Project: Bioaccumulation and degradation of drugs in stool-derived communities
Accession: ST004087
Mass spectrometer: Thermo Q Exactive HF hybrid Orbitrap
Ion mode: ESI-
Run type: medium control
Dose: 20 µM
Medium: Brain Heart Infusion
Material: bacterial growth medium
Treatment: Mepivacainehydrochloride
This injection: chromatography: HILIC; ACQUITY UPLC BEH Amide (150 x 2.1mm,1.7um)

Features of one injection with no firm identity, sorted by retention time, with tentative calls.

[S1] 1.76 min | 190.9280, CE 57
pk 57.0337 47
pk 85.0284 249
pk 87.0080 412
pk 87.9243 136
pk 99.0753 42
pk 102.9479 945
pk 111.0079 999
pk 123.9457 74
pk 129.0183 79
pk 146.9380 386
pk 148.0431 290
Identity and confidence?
Reads as inorganic or metal-containing ion. The spectrum may be mixed.

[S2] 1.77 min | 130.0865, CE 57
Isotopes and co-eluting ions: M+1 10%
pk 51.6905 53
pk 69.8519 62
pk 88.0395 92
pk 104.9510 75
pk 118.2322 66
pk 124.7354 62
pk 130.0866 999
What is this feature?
Ion formula probably C6H12NO2-. A better scan would help confirm this.

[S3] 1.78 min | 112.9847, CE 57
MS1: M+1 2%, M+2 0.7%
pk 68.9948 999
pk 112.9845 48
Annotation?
Likely Trifluoroacetic acid, O=C(O)C(F)(F)F (C2HF3O2, [M-H]-). Likely class: Carboxylic acids and derivatives. A better scan would help confirm this.
Assigned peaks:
m/z 112.9845 precursor
m/z 68.9948 CF3- (loss of CO2)
Ranked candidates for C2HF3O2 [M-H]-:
Trifluoroacetic acid, O=C(O)C(F)(F)F 77%
not listed 23%

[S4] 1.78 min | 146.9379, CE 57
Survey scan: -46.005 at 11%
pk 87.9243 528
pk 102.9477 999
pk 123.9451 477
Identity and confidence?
Likely iron adduct ion: FeC2H3O4-.

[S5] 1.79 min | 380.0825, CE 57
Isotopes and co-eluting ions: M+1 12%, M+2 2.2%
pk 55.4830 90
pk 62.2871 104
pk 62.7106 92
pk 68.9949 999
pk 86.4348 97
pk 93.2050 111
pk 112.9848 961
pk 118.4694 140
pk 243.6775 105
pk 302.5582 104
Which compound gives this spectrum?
Likely Adenosine, Nc1ncnc2c1ncn2C1OC(CO)C(O)C1O (C10H13N5O4, [M+CF3COO]-). Another ion of the same compound would help confirm this.
Assigned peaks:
m/z 112.9848 C2F3O2-
m/z 68.9949 CF3-

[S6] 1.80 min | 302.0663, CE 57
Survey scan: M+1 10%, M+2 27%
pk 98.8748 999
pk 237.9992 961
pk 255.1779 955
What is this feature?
Composition C10H13ClN5O4-; not identified further. Another ion of the same compound would help confirm this. Some main peaks are unassigned, so the spectrum may be mixed.

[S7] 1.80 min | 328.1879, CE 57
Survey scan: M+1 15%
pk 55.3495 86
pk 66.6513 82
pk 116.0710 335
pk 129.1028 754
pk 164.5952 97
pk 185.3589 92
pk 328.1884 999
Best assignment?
Ion formula probably C15H26N3O5-.
Assigned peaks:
m/z 328.1884 precursor
m/z 129.1028 C6H13N2O- (loss of C9H13NO4)
m/z 116.0710 C5H10NO2-

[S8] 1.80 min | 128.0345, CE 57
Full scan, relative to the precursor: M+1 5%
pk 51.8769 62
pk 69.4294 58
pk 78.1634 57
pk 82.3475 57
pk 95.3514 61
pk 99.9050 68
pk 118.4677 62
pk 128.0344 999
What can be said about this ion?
Composition C5H6NO3-; not identified further. A better scan would help confirm this.

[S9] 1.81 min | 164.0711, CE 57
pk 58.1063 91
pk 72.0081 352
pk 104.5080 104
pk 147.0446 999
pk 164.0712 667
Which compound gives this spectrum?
[M-H]- of C9H11NO2: Phenylalanine, NC(Cc1ccccc1)C(=O)O. Likely class: Carboxylic acids and derivatives.
Assigned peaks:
m/z 164.0712 precursor
m/z 147.0446 C9H7O2- (loss of NH3)
m/z 72.0081 C2H2NO2- (loss of C7H8)
Ranked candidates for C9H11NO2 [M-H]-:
Phenylalanine, NC(Cc1ccccc1)C(=O)O 97%
not listed 3%

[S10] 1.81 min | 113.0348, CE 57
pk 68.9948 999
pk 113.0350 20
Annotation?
Composition C4H5N2O2-; not identified further. May be an in-source fragment. Some main peaks are unassigned, so the spectrum may be mixed. The spectrum may be mixed.

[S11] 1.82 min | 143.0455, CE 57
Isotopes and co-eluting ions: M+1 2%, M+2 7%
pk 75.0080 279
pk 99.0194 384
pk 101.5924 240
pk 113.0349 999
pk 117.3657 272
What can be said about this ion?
Likely formula C5H8N2O3 ([M-H]-, ion C5H7N2O3-).
Assigned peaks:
m/z 113.0349 C4H5N2O2- (loss of CH2O)
m/z 99.0194 C3H3N2O2- (loss of C2H4O)
m/z 75.0080 C2H3O3- (loss of C3H4N2)
Ranked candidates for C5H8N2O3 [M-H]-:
3-(hydroxymethyl)piperazine-2,5-dione, O=C1CNC(=O)C(CO)N1 13%
3-(2-hydroxyethyl)imidazolidine-2,4-dione, O=C1CNC(=O)N1CCO 9%
not listed 78%

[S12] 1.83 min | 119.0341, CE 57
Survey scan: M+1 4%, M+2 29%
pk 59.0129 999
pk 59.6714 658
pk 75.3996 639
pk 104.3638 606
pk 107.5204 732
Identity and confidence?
Composition C4H7O4-; not identified further. A better scan would help confirm this. Some main peaks are unassigned, so the spectrum may be mixed.

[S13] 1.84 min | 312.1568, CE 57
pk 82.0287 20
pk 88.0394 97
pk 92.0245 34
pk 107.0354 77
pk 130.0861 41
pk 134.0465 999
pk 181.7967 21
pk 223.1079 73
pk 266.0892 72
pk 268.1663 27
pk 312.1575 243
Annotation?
Likely formula C14H23N3O5 ([M-H]-, ion C14H22N3O5-). A better scan would help confirm this. The spectrum may be mixed.
Assigned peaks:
m/z 312.1575 precursor
m/z 223.1079 C11H15N2O3- (loss of C3H7NO2)
m/z 134.0465 C4H8NO4- (loss of C10H14N2O)
m/z 130.0861 C6H12NO2- (loss of C8H10N2O3)
m/z 107.0354 C3H7O4-
m/z 88.0394 C3H6NO2-
Ranked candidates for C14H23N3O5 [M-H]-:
CCC(C)C(NC(=O)C1CCC(=O)N1)C(=O)NC(C)C(=O)O (in silico) 9%
CC(C)CC(NC(=O)C1CCC(=O)N1)C(=O)NC(C)C(=O)O (in silico) 4%
not listed 87%

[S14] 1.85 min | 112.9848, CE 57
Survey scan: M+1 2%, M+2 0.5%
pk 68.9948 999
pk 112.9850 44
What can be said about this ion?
Likely Trifluoroacetic acid, O=C(O)C(F)(F)F (C2HF3O2, [M-H]-). Likely class: Carboxylic acids and derivatives. A better scan would help confirm this.
Assigned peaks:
m/z 112.9850 precursor
m/z 68.9948 CF3- (loss of CO2)
Ranked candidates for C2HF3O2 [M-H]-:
Trifluoroacetic acid, O=C(O)C(F)(F)F 77%
not listed 23%

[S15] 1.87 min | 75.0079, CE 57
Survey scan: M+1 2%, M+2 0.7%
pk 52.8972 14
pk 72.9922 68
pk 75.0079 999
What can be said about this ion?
Composition C2H3O3-; not identified further. A better scan would help confirm this.

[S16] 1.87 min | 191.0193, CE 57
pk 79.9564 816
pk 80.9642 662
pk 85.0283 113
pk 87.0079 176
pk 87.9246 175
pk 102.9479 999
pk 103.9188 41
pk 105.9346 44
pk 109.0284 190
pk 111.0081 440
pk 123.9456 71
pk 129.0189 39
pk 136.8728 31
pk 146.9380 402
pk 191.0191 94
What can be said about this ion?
Composition C6H7O7-; not identified further. Some main peaks are unassigned, so the spectrum may be mixed. The spectrum may be mixed.

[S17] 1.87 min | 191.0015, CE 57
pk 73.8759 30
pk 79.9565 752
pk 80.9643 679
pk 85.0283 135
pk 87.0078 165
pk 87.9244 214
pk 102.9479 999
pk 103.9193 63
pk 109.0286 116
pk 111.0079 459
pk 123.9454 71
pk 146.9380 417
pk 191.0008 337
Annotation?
Ion formula probably C6H7O5S-. The spectrum may be mixed.
Assigned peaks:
m/z 191.0008 precursor
m/z 111.0079 C5H3O3- (loss of CH4O2S)
m/z 109.0286 C6H5O2- (loss of H2O3S)
m/z 87.0078 C3H3O3- (loss of C3H4O2S)
m/z 85.0283 C4H5O2- (loss of C2H2O3S)
m/z 80.9643 HO3S- (loss of C6H6O2)

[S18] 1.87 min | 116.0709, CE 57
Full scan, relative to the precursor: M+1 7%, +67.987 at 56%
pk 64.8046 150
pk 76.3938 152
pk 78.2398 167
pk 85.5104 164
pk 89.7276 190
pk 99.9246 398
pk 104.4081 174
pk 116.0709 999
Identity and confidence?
Ion formula probably C5H10NO2-. A better scan would help confirm this.

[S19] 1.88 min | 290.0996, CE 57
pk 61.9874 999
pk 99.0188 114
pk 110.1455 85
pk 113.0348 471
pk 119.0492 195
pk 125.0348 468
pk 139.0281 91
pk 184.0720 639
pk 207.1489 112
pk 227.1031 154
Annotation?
Formula candidates: C10H16N3O7- 0.68. Under C10H16N3O7-: main product ions: 184.0720 C7H10N3O3-, 125.0348 C5H5N2O2-, 119.0492 C8H7O-, 113.0348 C4H5N2O2-, 99.0188 C3H3N2O2-.
